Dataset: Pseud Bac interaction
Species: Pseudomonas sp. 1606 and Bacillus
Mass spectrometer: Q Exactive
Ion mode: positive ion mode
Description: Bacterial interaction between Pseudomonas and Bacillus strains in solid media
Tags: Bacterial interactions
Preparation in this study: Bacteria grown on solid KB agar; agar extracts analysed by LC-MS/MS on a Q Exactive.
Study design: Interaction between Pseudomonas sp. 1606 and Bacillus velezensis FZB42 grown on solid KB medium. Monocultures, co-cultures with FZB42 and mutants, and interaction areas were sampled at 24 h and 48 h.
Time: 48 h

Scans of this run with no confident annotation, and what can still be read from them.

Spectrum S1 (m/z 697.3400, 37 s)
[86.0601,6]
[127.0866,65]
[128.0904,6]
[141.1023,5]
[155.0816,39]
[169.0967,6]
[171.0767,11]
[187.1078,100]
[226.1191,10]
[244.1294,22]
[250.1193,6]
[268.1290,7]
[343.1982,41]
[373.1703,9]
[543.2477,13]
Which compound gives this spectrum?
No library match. Formula: undetermined. Fragments with one fitting formula: 171.0767 C7H11N2O3+, 155.0816 C7H11N2O2+, 127.0866 C6H11N2O+, 86.0601 C4H8NO+.

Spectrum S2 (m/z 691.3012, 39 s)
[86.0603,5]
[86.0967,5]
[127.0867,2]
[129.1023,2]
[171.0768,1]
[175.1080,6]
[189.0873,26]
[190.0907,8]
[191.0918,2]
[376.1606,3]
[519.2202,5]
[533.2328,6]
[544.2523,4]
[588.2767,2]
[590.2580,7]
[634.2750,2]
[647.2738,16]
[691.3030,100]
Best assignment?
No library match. Formula: undetermined. Fragments with one fitting formula: 171.0768 C7H11N2O3+, 129.1023 C6H13N2O+, 127.0867 C6H11N2O+, 86.0967 C5H12N+, 86.0603 C4H8NO+.

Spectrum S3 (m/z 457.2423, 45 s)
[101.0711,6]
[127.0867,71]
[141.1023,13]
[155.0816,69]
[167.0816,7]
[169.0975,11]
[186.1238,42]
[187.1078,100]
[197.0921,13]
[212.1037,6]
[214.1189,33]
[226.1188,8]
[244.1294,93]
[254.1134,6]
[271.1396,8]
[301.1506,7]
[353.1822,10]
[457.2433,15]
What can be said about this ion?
Ion C19H33N6O7+, likely [M+H]+ of C19H32N6O7; structure open. A better scan would help confirm this.
Annotated peaks: 101.0711 C4H9N2O+; 127.0867 C6H11N2O+; 141.1023 C7H13N2O+; 155.0816 C7H11N2O2+; 167.0816 C8H11N2O2+; 169.0975 C8H13N2O2+; 186.1238 C8H16N3O2+; 187.1078 C8H15N2O3+; 197.0921 C9H13N2O3+; 212.1037 C9H14N3O3+; 214.1189 C9H16N3O3+; 226.1188 C10H16N3O3+; 244.1294 C10H18N3O4+; 254.1134 C11H16N3O4+; 271.1396 C11H19N4O4+ (loss of C8H14N2O3); 301.1506 C12H21N4O5+ (loss of C7H12N2O2); 353.1822 C16H25N4O5+ (loss of C3H8N2O2); 457.2433 C19H33N6O7+ precursor
Chance of each structure for C19H32N6O7 [M+H]+: CC(C)C(NC(=O)C1CCCN1C(=O)CNC(=O)C(N)CCC(N)=O)C(=O)NCC(=O)O (in silico): 0.12; not listed: 0.88

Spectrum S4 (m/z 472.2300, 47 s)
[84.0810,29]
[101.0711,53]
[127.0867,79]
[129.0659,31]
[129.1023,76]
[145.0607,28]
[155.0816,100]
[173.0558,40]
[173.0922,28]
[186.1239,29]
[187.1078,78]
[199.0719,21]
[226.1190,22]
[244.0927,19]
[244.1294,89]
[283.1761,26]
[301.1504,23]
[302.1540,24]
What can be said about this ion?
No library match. Formula: undetermined. Fragments with one fitting formula: 173.0922 C7H13N2O3+, 173.0558 C6H9N2O4+, 155.0816 C7H11N2O2+, 145.0607 C5H9N2O3+, 129.1023 C6H13N2O+, 129.0659 C5H9N2O2+, 127.0867 C6H11N2O+, 101.0711 C4H9N2O+, 84.0810 C5H10N+.

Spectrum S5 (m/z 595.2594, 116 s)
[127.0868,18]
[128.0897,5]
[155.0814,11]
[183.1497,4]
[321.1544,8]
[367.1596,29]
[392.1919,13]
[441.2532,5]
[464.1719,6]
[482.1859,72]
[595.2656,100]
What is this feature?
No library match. Formula: undetermined. Fragments with one fitting formula: 155.0814 C7H11N2O2+, 127.0868 C6H11N2O+.

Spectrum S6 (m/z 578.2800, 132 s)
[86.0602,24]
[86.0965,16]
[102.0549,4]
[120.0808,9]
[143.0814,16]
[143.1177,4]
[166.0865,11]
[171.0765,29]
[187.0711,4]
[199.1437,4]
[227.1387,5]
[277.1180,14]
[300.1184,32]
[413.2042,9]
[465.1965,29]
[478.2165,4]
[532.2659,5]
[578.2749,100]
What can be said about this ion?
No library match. Formula: undetermined. Fragments with one fitting formula: 171.0765 C7H11N2O3+, 143.1177 C7H15N2O+, 143.0814 C6H11N2O2+, 120.0808 C8H10N+, 102.0549 C4H8NO2+, 86.0965 C5H12N+, 86.0602 C4H8NO+.

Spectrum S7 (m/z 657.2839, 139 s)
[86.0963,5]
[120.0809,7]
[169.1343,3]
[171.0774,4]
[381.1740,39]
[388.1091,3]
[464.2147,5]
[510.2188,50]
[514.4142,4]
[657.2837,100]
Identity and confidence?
Ion C29H42N6NaO10+, likely [M+Na]+ of C29H42N6O10; structure open. This ion alone may not settle the call.
Annotated peaks: 86.0963 C5H12N+; 120.0809 C8H10N+; 169.1343 C9H17N2O+; 657.2837 C29H42N6NaO10+ precursor

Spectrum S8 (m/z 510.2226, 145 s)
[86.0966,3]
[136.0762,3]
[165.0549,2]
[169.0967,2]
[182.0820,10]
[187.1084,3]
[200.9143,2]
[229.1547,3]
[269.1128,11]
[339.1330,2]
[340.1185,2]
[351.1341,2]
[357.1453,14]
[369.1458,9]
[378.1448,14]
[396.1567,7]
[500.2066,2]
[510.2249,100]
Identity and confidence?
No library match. Formula: undetermined. Fragments with one fitting formula: 136.0762 C8H10NO+, 86.0966 C5H12N+.
